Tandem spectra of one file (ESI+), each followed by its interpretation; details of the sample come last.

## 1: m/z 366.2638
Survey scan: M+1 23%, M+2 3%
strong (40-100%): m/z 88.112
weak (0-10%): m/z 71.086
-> Best ion formula, uncertain: C21H36NO4+. Confidence 0.74. tR 9.2 min. CE 30.
Assigned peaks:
  71.086 = C5H11+
  88.112 = C5H14N+

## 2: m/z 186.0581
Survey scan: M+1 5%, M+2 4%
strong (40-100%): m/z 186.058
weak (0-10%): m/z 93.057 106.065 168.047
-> Best ion formula, uncertain: C8H12NO2S+. The call may need more than this one scan. Confidence 0.81. tR 9.1 min. CE 30.
Assigned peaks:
  93.057 = C6H7N+•
  106.065 = C7H8N+ loss of CH4O2S
  168.047 = C8H10NOS+ loss of H2O
  186.058 = C8H12NO2S+ precursor

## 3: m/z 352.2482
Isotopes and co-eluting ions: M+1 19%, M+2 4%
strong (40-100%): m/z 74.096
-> Composition C20H34NO4+; not identified further. A better scan would help confirm this. Confidence 0.90. tR 9.2 min. CE 30.
Assigned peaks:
  74.096 = C4H12N+

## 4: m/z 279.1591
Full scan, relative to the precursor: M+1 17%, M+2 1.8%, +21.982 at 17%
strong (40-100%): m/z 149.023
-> [M+H]+ of C16H22O4; a weak lead is Dibutyl phthalate, CCCCOC(=O)c1ccccc1C(=O)OCCCC or something close to it. Likely class: Benzene and substituted derivatives. Confidence 0.57. tR 9.2 min. CE 30.
Candidates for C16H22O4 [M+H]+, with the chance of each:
  Dibutyl phthalate, CCCCOC(=O)c1ccccc1C(=O)OCCCC (0.44)
  Diisobutyl phthalate, CC(C)COC(=O)c1ccccc1C(=O)OCC(C)C (0.06)
  Octyl hydrogen phthalate, CCCCCCCCOC(=O)c1ccccc1C(=O)O (0.05)
  other (0.45)
Assigned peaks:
  149.023 = C8H5O3+

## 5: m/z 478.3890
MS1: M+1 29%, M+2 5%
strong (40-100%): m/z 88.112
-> Best ion formula, uncertain: C29H52NO4+. Confidence 0.81. tR 9.2 min. CE 30.
Assigned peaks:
  88.112 = C5H14N+

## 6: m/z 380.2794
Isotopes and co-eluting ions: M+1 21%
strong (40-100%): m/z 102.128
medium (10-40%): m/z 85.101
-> Best ion formula, uncertain: C22H38NO4+. Confidence 0.82. tR 9.2 min. CE 30.
Assigned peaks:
  85.101 = C6H13+
  102.128 = C6H16N+

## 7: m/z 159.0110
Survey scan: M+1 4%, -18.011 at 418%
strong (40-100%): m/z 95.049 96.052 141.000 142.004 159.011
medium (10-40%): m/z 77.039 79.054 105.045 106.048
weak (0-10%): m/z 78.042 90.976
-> [M+H]+ of C6H6O3S: Benzenesulfonic acid, O=S(=O)(O)c1ccccc1. tR 9.1 min. CE 30.

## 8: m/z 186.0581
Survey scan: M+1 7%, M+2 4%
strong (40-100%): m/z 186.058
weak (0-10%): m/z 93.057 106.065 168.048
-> Best ion formula, uncertain: C8H12NO2S+. The call may need more than this one scan. Confidence 0.73. tR 9.2 min. CE 30.
Assigned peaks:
  93.057 = C6H7N+•
  106.065 = C7H8N+ loss of CH4O2S
  168.048 = C8H10NOS+ loss of H2O
  186.058 = C8H12NO2S+ precursor

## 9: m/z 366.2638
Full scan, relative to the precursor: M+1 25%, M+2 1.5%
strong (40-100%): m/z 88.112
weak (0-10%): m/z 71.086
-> Best ion formula, uncertain: C21H36NO4+. Confidence 0.74. tR 9.2 min. CE 30.
Assigned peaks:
  71.086 = C5H11+
  88.112 = C5H14N+

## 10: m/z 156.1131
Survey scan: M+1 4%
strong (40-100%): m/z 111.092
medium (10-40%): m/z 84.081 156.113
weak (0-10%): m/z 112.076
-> Ion C7H14N3O+, likely [M+H]+ of C7H13N3O; structure open. Likely class: Carboxylic acids and derivatives. Confidence 0.71. tR 9.2 min. CE 30.
Assigned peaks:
  84.081 = C5H10N+ loss of C2H4N2O
  111.092 = C6H11N2+ loss of CH3NO
  112.076 = C6H10NO+ loss of CH4N2
  156.113 = C7H14N3O+ precursor

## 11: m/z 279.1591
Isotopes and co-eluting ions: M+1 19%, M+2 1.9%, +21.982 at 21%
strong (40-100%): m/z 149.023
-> [M+H]+ of C16H22O4; a weak lead is Dibutyl phthalate, CCCCOC(=O)c1ccccc1C(=O)OCCCC or something close to it. Likely class: Benzene and substituted derivatives. Confidence 0.57. tR 9.1 min. CE 30.
Candidates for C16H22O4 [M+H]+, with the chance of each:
  Dibutyl phthalate, CCCCOC(=O)c1ccccc1C(=O)OCCCC (0.44)
  Diisobutyl phthalate, CC(C)COC(=O)c1ccccc1C(=O)OCC(C)C (0.06)
  Octyl hydrogen phthalate, CCCCCCCCOC(=O)c1ccccc1C(=O)O (0.05)
  other (0.45)
Assigned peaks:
  149.023 = C8H5O3+

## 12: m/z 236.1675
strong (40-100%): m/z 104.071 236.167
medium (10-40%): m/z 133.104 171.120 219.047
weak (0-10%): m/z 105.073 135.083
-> Candidate ion formulas, none certain: C11H26NO2S+ (score 0.51, explains 55%). If C11H26NO2S+: fragment formulas: 171.120 C10H19S+, 135.083 C6H15OS+, 133.104 C7H17S+, 104.071 C4H10NO2+. tR 9.2 min. CE 30.

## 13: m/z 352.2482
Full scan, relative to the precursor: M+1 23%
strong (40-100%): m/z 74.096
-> Best ion formula, uncertain: C20H34NO4+. Confidence 0.82. tR 9.1 min. CE 30.
Assigned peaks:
  74.096 = C4H12N+

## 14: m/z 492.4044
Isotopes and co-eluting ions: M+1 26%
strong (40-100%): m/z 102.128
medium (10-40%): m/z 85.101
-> Best ion formula, uncertain: C30H54NO4+. Confidence 0.64. tR 9.1 min. CE 30.
Assigned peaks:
  85.101 = C6H13+
  102.128 = C6H16N+

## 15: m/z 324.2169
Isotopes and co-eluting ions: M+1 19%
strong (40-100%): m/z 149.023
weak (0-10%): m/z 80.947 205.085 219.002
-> Ion C18H30NO4+, likely [M+NH4]+ of C18H26O4; structure open. Likely class: Benzene and substituted derivatives. Confidence 0.98. tR 9.2 min. CE 30.
Candidates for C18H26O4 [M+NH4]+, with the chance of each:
  1-O-butyl 2-O-hexyl benzene-1,2-dicarboxylate, CCCCCCOC(=O)c1ccccc1C(=O)OCCCC (0.12)
  other (0.88)
Assigned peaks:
  149.023 = C8H5O3+

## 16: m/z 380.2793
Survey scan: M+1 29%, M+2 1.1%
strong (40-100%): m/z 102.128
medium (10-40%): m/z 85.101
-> Best ion formula, uncertain: C22H38NO4+. Confidence 0.82. tR 9.1 min. CE 30.
Assigned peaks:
  85.101 = C6H13+
  102.128 = C6H16N+

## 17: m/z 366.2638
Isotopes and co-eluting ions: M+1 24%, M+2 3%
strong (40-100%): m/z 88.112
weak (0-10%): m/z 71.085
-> Best ion formula, uncertain: C21H36NO4+. Confidence 0.90. tR 9.1 min. CE 30.
Assigned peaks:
  71.085 = C5H11+
  88.112 = C5H14N+

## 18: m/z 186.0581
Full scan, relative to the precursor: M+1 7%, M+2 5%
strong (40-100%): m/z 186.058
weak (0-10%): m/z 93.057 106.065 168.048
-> Best ion formula, uncertain: C8H12NO2S+. The call may need more than this one scan. Confidence 0.83. tR 9.2 min. CE 30.
Assigned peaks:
  93.057 = C6H7N+•
  106.065 = C7H8N+ loss of CH4O2S
  168.048 = C8H10NOS+ loss of H2O
  186.058 = C8H12NO2S+ precursor

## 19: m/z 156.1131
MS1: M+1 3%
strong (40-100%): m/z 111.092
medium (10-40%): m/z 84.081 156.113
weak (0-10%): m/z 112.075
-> Ion C7H14N3O+, likely [M+H]+ of C7H13N3O; structure open. Likely class: Carboxylic acids and derivatives. Confidence 0.71. tR 9.2 min. CE 30.
Assigned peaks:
  84.081 = C5H10N+ loss of C2H4N2O
  111.092 = C6H11N2+ loss of CH3NO
  112.075 = C6H10NO+ loss of CH4N2
  156.113 = C7H14N3O+ precursor

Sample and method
Source: Homo sapiens
Instrument: Thermo Q Exactive HF hybrid Orbitrap
Genotype: HADHA knockout
Method: reversed phase C18, positive mode
Time: 6 days
Material: iPSC-derived cardiomyocytes
Mass range: lowmz
Treatment: fatty acid supplementation
Data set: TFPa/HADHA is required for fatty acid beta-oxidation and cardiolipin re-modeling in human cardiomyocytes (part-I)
